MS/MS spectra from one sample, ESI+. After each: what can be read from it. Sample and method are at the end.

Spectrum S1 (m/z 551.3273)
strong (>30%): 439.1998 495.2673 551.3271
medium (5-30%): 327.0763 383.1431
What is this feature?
Tentatively bis(2,4-ditert-butylphenyl) phenyl phosphate, CC(C)(C)c1ccc(OP(=O)(Oc2ccccc2)Oc2ccc(C(C)(C)C)cc2C(C)(C)C)c(C(C)(C)C)c1 (C34H47O4P, [M+H]+). RT = 5.7 min.
Fragment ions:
m/z 327.0763 C18H16O4P+
m/z 439.1998 C26H32O4P+
m/z 495.2673 C30H40O4P+ (loss of C4H8)
m/z 551.3271 C34H48O4P+ precursor
Structure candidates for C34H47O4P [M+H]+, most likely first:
bis(2,4-ditert-butylphenyl) phenyl phosphate, CC(C)(C)c1ccc(OP(=O)(Oc2ccccc2)Oc2ccc(C(C)(C)C)cc2C(C)(C)C)c(C(C)(C)C)c1, p=55%
something else, p=45%

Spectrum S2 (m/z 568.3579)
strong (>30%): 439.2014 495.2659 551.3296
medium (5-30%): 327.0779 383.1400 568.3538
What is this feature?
Ion C34H51NO4P+, likely [M+NH4]+ of C34H47O4P; structure open. RT = 5.7 min.
Fragment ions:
m/z 327.0779 C18H16O4P+
m/z 383.1400 C22H24O4P+
m/z 439.2014 C26H32O4P+
m/z 495.2659 C30H40O4P+ (loss of C4H11N)
m/z 551.3296 C34H48O4P+ (loss of NH3)
m/z 568.3538 C34H51NO4P+ precursor
Structure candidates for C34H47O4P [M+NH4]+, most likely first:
bis(2,4-ditert-butylphenyl) phenyl phosphate, CC(C)(C)c1ccc(OP(=O)(Oc2ccccc2)Oc2ccc(C(C)(C)C)cc2C(C)(C)C)c(C(C)(C)C)c1, p=22%
CC(C)(C)c1ccc(OP(=O)(Oc2ccc(C(C)(C)C)cc2)Oc2ccc(C(C)(C)C)cc2C(C)(C)C)cc1 (in silico), p=12%
something else, p=66%

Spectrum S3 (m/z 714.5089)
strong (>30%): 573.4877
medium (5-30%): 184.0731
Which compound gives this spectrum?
Ion formula probably C39H73NO8P+. RT = 6.0 min.
Fragment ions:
m/z 184.0731 C5H15NO4P+
m/z 573.4877 C37H65O4+

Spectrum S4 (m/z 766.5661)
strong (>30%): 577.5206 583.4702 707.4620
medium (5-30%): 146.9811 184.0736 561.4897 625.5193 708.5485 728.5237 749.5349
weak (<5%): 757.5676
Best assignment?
Ion formula probably C40H81NO10P+. A better scan would help confirm this. RT = 6.0 min.
Fragment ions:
m/z 184.0736 C5H15NO4P+
m/z 577.5206 C37H69O4+
m/z 708.5485 C38H79NO8P+ (loss of C2H2O2)
m/z 749.5349 C40H78O10P+ (loss of NH3)

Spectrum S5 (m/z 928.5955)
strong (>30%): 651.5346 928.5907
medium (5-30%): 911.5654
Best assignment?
A weak lead: PI 40:6, C49H83O13P, [M+NH4]+. RT = 6.0 min.
Fragment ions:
m/z 911.5654 C49H84O13P+ (loss of NH3)
m/z 928.5907 C49H87NO13P+ precursor

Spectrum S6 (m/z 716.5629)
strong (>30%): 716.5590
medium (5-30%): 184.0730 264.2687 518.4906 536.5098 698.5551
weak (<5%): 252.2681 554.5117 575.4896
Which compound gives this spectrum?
Ion formula probably C40H79NO7P+. RT = 6.1 min.
Fragment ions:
m/z 184.0730 C5H15NO4P+
m/z 252.2681 C17H34N+
m/z 264.2687 C18H34N+
m/z 518.4906 C34H64NO2+
m/z 554.5117 C34H68NO4+
m/z 716.5590 C40H79NO7P+ precursor

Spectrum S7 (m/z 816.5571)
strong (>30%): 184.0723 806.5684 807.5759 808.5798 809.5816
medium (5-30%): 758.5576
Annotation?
Ion formula probably C45H80NNaO8P+. A better scan would help confirm this. Much of the strong signal is not assigned to this ion. RT = 6.1 min

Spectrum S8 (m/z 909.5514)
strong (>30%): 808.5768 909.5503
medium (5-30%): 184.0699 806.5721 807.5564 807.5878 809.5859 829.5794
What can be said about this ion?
Ion formula probably C47H83NaO13P+. A better scan would help confirm this. RT = 6.1 min

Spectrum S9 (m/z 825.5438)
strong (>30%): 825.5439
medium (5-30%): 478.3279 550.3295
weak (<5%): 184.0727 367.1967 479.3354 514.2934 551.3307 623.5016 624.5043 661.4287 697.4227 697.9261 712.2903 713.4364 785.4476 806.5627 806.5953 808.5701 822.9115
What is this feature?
Ion formula probably C44H78N2O10P+. A better scan would help confirm this. RT = 6.1 min.
Fragment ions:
m/z 184.0727 C5H15NO4P+
m/z 478.3279 C24H49NO6P+
m/z 514.2934 C26H45NO7P+
m/z 550.3295 C30H49NO6P+
m/z 713.4364 C38H66O10P+
m/z 825.5439 C44H78N2O10P+ precursor

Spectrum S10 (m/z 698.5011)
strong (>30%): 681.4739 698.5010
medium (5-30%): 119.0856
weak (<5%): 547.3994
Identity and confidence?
Ion formula probably C42H68NO7+. RT = 6.2 min.
Fragment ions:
m/z 119.0856 C9H11+
m/z 547.3994 C33H55O6+
m/z 681.4739 C42H65O7+ (loss of NH3)
m/z 698.5010 C42H68NO7+ precursor
Structure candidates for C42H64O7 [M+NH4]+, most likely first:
CCCCCCCCCCCCCCCCCC(=O)OCC(O)C1OC(c2ccc(C)c(C)c2)OC2COC(c3ccc(C)c(C)c3)OC21, p=14%
something else, p=86%

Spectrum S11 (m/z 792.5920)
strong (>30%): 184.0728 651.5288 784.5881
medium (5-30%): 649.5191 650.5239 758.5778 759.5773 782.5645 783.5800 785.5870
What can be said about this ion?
Ion C46H83NO7P+, likely [M+H]+ of C46H82NO7P; structure open. RT = 6.4 min.
Fragment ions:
m/z 184.0728 C5H15NO4P+
m/z 650.5239 C39H73NO4P+

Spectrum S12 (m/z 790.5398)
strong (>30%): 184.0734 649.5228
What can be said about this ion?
Ion formula probably C45H77NO8P+. RT = 6.5 min.
Fragment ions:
m/z 184.0734 C5H15NO4P+
m/z 649.5228 C43H69O4+

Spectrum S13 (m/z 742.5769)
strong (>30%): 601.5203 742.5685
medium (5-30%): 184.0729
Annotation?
Ion C42H81NO7P+, likely [M+H]+ of C42H80NO7P; structure open. RT = 6.6 min.
Fragment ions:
m/z 184.0729 C5H15NO4P+
m/z 601.5203 C39H69O4+
m/z 742.5685 C42H81NO7P+ precursor

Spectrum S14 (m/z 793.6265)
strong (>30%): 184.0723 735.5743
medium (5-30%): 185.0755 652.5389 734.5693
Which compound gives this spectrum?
A weak lead: SM 41:5;O2, C46H85N2O6P, [M+H]+. RT = 6.6 min.
Fragment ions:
m/z 184.0723 C5H15NO4P+
m/z 652.5389 C39H75NO4P+
m/z 735.5743 C43H80N2O5P+ (loss of C3H6O)

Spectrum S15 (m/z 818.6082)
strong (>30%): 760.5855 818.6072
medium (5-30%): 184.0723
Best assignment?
Ion formula probably C48H85NO7P+. A better scan would help confirm this. RT = 6.6 min

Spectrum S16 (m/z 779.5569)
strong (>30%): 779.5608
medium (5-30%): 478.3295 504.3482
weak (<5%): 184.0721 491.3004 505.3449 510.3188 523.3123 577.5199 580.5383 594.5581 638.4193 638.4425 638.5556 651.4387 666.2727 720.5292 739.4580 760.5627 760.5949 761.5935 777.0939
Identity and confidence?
Ion formula probably C43H81NaO8P+. Another ion of the same compound would help confirm this. RT = 6.7 min

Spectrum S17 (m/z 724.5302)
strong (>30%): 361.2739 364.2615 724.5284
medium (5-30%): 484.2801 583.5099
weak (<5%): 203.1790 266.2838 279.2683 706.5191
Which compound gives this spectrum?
A weak lead: PE O-36:5, C41H74NO7P, [M+H]+. RT = 6.7 min.
Fragment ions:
m/z 203.1790 C15H23+
m/z 266.2838 C18H36N+
m/z 279.2683 C19H35O+
m/z 361.2739 C23H37O3+
m/z 484.2801 C25H43NO6P+
m/z 583.5099 C39H67O3+
m/z 706.5191 C41H73NO6P+ (loss of H2O)
m/z 724.5284 C41H75NO7P+ precursor

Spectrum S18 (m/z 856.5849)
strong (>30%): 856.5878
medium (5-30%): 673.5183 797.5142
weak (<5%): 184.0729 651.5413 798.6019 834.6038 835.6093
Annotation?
Ion formula probably C48H84NNaO8P+. RT = 6.8 min

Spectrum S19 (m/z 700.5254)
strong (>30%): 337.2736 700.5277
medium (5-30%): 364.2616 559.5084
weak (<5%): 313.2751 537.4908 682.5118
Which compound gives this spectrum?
A weak lead: PE O-34:3, C39H74NO7P, [M+H]+. RT = 6.8 min.
Fragment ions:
m/z 337.2736 C21H37O3+
m/z 559.5084 C37H67O3+
m/z 682.5118 C39H73NO6P+ (loss of H2O)
m/z 700.5277 C39H75NO7P+ precursor

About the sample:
Organism: Mus musculus
Time: 24 weeks of age
Material: plasma
Treatment: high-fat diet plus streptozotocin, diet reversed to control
Strain: C57BL/6
Study: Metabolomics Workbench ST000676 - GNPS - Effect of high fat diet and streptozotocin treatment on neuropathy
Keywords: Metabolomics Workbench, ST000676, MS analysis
